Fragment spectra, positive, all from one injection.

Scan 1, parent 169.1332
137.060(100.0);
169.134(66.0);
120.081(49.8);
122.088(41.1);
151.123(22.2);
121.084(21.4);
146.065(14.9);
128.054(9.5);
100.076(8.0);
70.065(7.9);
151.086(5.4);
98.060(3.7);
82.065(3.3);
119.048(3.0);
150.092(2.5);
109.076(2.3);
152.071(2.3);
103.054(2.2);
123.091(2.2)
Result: Composition C9H17N2O+; not identified further. This scan alone may not settle the call. Some main peaks are unassigned, so the spectrum may be mixed. Eluted at 0.5 min.

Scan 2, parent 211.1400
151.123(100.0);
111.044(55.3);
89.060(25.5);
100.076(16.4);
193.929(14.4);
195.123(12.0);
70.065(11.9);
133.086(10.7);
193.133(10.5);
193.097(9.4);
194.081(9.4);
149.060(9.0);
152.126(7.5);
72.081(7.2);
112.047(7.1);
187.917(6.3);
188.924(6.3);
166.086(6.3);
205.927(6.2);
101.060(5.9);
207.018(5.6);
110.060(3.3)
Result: By mass alone: 100.076 C5H10NO+, 89.060 C4H9O2+, 72.081 C4H10N+. Possible markers: 89.060 (polyethylene glycol unit). Eluted at 0.6 min.

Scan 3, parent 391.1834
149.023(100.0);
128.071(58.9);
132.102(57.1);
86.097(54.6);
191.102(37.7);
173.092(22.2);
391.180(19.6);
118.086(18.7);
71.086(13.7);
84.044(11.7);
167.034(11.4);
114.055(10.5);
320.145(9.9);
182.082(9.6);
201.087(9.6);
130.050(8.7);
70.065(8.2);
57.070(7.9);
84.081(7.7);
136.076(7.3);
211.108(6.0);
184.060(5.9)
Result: Tentatively alanyl-gamma-glutamyl-meso-diaminopimelic acid, CC(N)C(=O)NC(CCC(=O)NC(CCCC(N)C(=O)O)C(=O)O)C(=O)O or a related isomer (C15H26N4O8, [M+H]+). Eluted at 0.3 min.
Assigned peaks: 391.180 C15H27N4O8+ (precursor) | 320.145 C12H22N3O7+ (loss of C3H5NO) | 211.108 C10H15N2O3+ | 201.087 C8H13N2O4+ | 191.102 C7H15N2O4+ | 184.060 C8H10NO4+ | 182.082 C9H12NO3+ | 173.092 C7H13N2O3+ | 167.034 C8H7O4+ | 149.023 C8H5O3+ | 136.076 C8H10NO+ | 132.102 C6H14NO2+ | 130.050 C5H8NO3+ | 128.071 C6H10NO2+ | 118.086 C5H12NO2+ | 114.055 C5H8NO2+ | 86.097 C5H12N+ | 84.081 C5H10N+ | 84.044 C4H6NO+ | 71.086 C5H11+ | 70.065 C4H8N+ | 57.070 C4H9+
Possible structures for C15H26N4O8 [M+H]+ (probability): 0.53 alanyl-gamma-glutamyl-meso-diaminopimelic acid, CC(N)C(=O)NC(CCC(=O)NC(CCCC(N)C(=O)O)C(=O)O)C(=O)O | 0.04 CC(N)C(=O)NC(CCC(=O)O)C(=O)NC(CCCC(N)C(=O)O)C(=O)O | 0.43 not listed

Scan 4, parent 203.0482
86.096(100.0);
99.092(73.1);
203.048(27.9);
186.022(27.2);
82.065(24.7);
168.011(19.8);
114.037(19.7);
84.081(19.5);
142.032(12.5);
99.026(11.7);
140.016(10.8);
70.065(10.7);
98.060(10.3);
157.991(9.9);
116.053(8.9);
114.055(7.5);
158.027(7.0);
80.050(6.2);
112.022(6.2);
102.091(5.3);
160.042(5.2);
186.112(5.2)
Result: Precursor loses NH3 to 186.022, H2O + NH3 to 168.011. By mass alone: 114.055 C5H8NO2+, 99.092 C5H11N2+, 98.060 C5H8NO+, 84.081 C5H10N+, 82.065 C5H8N+, 80.050 C5H6N+, 70.065 C4H8N+. Possible markers: 84.081 (lysine or pipecolate immonium). Eluted at 0.4 min.

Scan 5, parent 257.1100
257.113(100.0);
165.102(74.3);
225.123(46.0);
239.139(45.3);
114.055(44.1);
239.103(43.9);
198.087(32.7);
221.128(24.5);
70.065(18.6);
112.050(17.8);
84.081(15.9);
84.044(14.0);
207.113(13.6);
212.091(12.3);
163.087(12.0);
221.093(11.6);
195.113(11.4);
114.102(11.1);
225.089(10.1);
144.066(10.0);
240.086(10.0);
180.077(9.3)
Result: By mass alone: 144.066 C6H10NO3+, 114.102 C5H12N3+, 114.055 C5H8NO2+, 84.081 C5H10N+, 84.044 C4H6NO+, 70.065 C4H8N+. Possible markers: 84.081 (lysine or pipecolate immonium), 84.044 (glutamate or glutamine fragment), 70.065 (proline immonium). Eluted at 0.3 min.

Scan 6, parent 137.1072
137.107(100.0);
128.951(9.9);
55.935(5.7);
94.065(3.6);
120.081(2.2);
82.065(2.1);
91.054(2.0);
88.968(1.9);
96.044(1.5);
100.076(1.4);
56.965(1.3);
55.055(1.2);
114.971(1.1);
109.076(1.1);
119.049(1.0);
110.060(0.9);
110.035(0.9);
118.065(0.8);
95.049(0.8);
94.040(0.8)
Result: Ion formula probably C8H13N2+. This scan alone may not settle the call. Eluted at 0.5 min.

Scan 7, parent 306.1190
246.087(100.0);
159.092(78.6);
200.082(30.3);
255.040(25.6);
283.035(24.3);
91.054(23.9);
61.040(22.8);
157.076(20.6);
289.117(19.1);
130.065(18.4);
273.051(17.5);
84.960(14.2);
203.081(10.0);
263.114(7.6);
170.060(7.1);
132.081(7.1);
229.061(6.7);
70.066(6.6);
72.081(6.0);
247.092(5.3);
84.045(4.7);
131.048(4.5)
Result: By mass alone: 91.054 C7H7+, 72.081 C4H10N+, 70.066 C4H8N+. Possible markers: 91.054 (benzyl or tropylium). Eluted at 0.6 min.

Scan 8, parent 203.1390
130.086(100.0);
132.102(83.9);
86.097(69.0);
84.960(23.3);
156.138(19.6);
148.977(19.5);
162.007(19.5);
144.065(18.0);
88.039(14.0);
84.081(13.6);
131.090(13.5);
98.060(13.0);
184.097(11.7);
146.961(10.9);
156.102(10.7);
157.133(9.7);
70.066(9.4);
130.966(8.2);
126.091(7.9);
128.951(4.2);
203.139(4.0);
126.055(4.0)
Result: Ion C9H19N2O3+, likely [M+H]+ of C9H18N2O3; structure open. Eluted at 0.6 min.
Assigned peaks: 203.139 C9H19N2O3+ (precursor) | 157.133 C8H17N2O+ (loss of CH2O2) | 156.102 C8H14NO2+ (loss of CH5NO) | 144.065 C6H10NO3+ (loss of C3H9N) | 132.102 C6H14NO2+ (loss of C3H5NO) | 130.086 C6H12NO2+ (loss of C3H7NO) | 126.091 C7H12NO+ (loss of C2H7NO2) | 126.055 C6H8NO2+ (loss of C3H11NO) | 98.060 C5H8NO+ | 88.039 C3H6NO2+ | 86.097 C5H12N+ | 84.081 C5H10N+ | 70.066 C4H8N+
Possible structures for C9H18N2O3 [M+H]+ (probability): 0.14 Ala-Ile, CCC(C)C(NC(=O)C(C)N)C(=O)O | 0.11 2-(3-aminopropanoylamino)-3-methylpentanoic acid, CCC(C)C(NC(=O)CCN)C(=O)O | 0.10 Ala-Leu, CC(C)CC(NC(=O)C(C)N)C(=O)O | 0.65 not listed

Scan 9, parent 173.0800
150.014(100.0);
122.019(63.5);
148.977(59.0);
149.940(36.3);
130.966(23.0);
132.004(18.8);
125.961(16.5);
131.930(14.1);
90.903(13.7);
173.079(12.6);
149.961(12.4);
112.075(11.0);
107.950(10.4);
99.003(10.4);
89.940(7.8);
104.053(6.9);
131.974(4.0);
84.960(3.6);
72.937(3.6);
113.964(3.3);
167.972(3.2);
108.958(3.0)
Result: Ion formula probably C8H13O4+. This scan alone may not settle the call. Some main peaks are unassigned, so the spectrum may be mixed. Eluted at 0.9 min.

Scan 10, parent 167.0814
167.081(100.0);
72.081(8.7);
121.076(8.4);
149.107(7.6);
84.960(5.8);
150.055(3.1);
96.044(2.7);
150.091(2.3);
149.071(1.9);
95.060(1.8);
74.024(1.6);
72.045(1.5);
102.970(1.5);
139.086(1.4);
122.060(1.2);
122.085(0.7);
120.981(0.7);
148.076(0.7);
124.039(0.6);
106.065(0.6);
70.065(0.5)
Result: Composition C8H11N2O2+; not identified further. Eluted at 0.3 min.

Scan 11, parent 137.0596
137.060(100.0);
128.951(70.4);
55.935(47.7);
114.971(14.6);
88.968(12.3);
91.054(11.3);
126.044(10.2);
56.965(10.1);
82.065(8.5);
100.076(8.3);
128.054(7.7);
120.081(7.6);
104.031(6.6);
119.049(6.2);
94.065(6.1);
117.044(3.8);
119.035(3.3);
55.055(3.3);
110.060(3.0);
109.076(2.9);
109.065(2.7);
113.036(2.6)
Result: Precursor loses CH2O2 to 91.054. By mass alone: 91.054 C7H7+. Possible markers: 91.054 (benzyl or tropylium). Eluted at 0.5 min.

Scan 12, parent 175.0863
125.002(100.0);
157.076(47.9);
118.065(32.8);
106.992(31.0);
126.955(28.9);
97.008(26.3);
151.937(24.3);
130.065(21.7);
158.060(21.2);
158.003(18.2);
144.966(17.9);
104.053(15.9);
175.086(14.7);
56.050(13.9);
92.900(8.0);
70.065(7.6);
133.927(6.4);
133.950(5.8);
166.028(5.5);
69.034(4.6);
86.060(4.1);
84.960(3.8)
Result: Composition C10H11N2O+; not identified further. Some main peaks are unassigned, so the spectrum may be mixed. Eluted at 0.9 min.

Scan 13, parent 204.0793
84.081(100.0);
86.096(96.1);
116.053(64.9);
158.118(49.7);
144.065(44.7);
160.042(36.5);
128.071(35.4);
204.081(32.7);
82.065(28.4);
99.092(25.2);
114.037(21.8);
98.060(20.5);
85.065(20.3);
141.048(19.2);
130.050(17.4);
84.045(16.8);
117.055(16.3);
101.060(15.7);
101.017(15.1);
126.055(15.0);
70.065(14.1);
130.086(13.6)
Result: By mass alone: 130.086 C6H12NO2+, 128.071 C6H10NO2+, 126.055 C6H8NO2+, 101.060 C5H9O2+, 99.092 C5H11N2+, 98.060 C5H8NO+, 86.096 C5H12N+, 85.065 C5H9O+, 84.081 C5H10N+, 84.045 C4H6NO+, 82.065 C5H8N+, 70.065 C4H8N+. Possible markers: 86.096 (leucine or isoleucine immonium), 84.081 (lysine or pipecolate immonium), 84.045 (glutamate or glutamine fragment). Eluted at 0.4 min.

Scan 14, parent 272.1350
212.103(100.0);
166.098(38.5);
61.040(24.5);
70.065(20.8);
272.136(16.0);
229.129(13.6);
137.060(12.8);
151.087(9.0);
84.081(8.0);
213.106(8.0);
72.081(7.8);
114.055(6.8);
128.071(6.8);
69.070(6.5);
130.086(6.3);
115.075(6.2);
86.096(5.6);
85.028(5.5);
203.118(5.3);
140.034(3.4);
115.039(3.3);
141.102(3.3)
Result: Ion C10H18N5O4+, likely [M+H]+ of C10H17N5O4; structure open. Likely class: Carboxylic acids and derivatives. Eluted at 0.4 min.
Assigned peaks: 272.136 C10H18N5O4+ (precursor) | 229.129 C9H17N4O3+ (loss of HNCO) | 212.103 C9H14N3O3+ (loss of CH4N2O) | 166.098 C8H12N3O+ | 151.087 C8H11N2O+ | 130.086 C6H12NO2+ | 128.071 C6H10NO2+ | 115.075 C6H11O2+ | 114.055 C5H8NO2+ | 86.096 C5H12N+ | 85.028 C4H5O2+ | 84.081 C5H10N+ | 72.081 C4H10N+ | 70.065 C4H8N+ | 69.070 C5H9+

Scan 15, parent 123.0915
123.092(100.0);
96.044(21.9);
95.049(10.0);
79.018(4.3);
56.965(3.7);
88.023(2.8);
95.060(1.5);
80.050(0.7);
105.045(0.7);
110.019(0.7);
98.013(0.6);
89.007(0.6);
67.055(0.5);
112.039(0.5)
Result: Ion formula probably C7H11N2+. Eluted at 0.4 min.

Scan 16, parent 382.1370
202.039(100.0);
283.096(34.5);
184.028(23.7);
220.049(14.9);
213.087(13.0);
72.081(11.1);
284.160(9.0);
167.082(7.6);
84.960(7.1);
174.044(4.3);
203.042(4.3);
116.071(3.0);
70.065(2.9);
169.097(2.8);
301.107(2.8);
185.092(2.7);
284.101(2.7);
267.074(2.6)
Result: By mass alone: 167.082 C8H11N2O2+, 72.081 C4H10N+. Tentative formulas, best first: C13H25N3O8P+ (85% of fragment height). Eluted at 0.5 min.

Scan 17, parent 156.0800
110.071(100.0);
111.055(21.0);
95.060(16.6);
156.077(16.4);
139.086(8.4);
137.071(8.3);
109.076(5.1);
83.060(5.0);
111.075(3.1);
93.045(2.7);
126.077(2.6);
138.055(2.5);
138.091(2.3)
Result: No confident match or formula. Eluted at 0.3 min.

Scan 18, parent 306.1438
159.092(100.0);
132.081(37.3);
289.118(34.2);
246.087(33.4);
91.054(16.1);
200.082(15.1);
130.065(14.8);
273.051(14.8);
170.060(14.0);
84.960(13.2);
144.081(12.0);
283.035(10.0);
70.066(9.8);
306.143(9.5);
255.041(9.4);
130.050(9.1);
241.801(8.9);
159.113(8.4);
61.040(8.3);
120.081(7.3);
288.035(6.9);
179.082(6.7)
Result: Ion formula probably C15H20N3O4+. Eluted at 0.7 min.
Assigned peaks: 306.143 C15H20N3O4+ (precursor) | 289.118 C15H17N2O4+ (loss of NH3) | 246.087 C12H12N3O3+ (loss of C3H8O) | 200.082 C11H10N3O+ | 179.082 C9H11N2O2+ | 170.060 C11H8NO+ | 159.113 C7H15N2O2+ | 159.092 C10H11N2+ | 144.081 C10H10N+ | 132.081 C9H10N+ | 130.065 C9H8N+ | 130.050 C5H8NO3+ | 120.081 C8H10N+ | 91.054 C7H7+ | 70.066 C4H8N+
Possible structures for C15H19N3O4 [M+H]+ (probability): 0.16 NC(Cc1c[nH]c2ccccc12)C(=O)NC(CCO)C(=O)O | 0.07 tryptophylthreonine, CC(O)C(NC(=O)C(N)Cc1c[nH]c2ccccc12)C(=O)O | 0.77 not listed

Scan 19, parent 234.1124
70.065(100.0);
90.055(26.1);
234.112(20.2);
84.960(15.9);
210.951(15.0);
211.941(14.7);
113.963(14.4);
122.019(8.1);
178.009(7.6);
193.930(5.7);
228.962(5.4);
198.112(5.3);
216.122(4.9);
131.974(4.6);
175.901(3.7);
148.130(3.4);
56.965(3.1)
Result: Ion C13H16NO3+, likely [M+H]+ of C13H15NO3; structure open. Eluted at 1.0 min.
Assigned peaks: 234.112 C13H16NO3+ (precursor) | 90.055 C3H8NO2+ | 70.065 C4H8N+

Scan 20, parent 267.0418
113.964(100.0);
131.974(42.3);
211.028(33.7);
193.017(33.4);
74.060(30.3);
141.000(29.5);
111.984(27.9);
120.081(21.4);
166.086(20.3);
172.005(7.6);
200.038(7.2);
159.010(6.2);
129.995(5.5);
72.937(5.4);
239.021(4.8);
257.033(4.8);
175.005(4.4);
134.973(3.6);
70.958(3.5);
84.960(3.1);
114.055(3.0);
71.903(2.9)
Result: Reads as iron adduct ion (FeC10H15N2O3+). Eluted at 0.8 min.

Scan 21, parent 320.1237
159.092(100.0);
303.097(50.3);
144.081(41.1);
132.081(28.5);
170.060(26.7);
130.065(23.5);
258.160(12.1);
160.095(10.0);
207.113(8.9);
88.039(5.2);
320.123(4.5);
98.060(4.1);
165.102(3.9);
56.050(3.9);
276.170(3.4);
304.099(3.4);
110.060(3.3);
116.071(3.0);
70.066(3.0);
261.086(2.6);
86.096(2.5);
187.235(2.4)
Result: Likely Tryptophyl-Aspartate, NC(Cc1c[nH]c2ccccc12)C(=O)NC(CC(=O)O)C(=O)O or a close isomer (C15H17N3O5, [M+H]+). Eluted at 0.7 min.
Assigned peaks: 320.123 C15H18N3O5+ (precursor) | 303.097 C15H15N2O5+ (loss of NH3) | 207.113 C11H15N2O2+ | 170.060 C11H8NO+ | 159.092 C10H11N2+ | 144.081 C10H10N+ | 132.081 C9H10N+ | 130.065 C9H8N+ | 98.060 C5H8NO+ | 88.039 C3H6NO2+
Possible structures for C15H17N3O5 [M+H]+ (probability): 0.70 Tryptophyl-Aspartate, NC(Cc1c[nH]c2ccccc12)C(=O)NC(CC(=O)O)C(=O)O | 0.30 not listed

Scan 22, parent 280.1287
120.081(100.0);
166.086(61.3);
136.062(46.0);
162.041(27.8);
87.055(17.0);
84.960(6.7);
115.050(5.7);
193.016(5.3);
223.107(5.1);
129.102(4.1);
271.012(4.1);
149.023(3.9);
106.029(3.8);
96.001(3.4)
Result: Likely Gly-Gly-Phe, NCC(=O)NCC(=O)NC(Cc1ccccc1)C(=O)O or a close isomer (C13H17N3O4, [M+H]+). Likely class: Carboxylic acids and derivatives. Eluted at 0.9 min.
Assigned peaks: 223.107 C11H15N2O3+ (loss of C2H3NO) | 166.086 C9H12NO2+ | 129.102 C6H13N2O+ | 120.081 C8H10N+ | 115.050 C4H7N2O2+ | 87.055 C3H7N2O+
Possible structures for C13H17N3O4 [M+H]+ (probability): 0.71 Gly-Gly-Phe, NCC(=O)NCC(=O)NC(Cc1ccccc1)C(=O)O | 0.29 not listed

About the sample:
Source: Homo sapiens
Mass spectrometer: Q Exactive
Preparation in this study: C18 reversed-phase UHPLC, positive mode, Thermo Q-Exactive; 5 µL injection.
Sample metadata: time: 10:00; method: C18 reversed-phase, positive mode, Q Exactive
Title: SEED - - part 1 Jan 2018
Keywords: SEED, Human
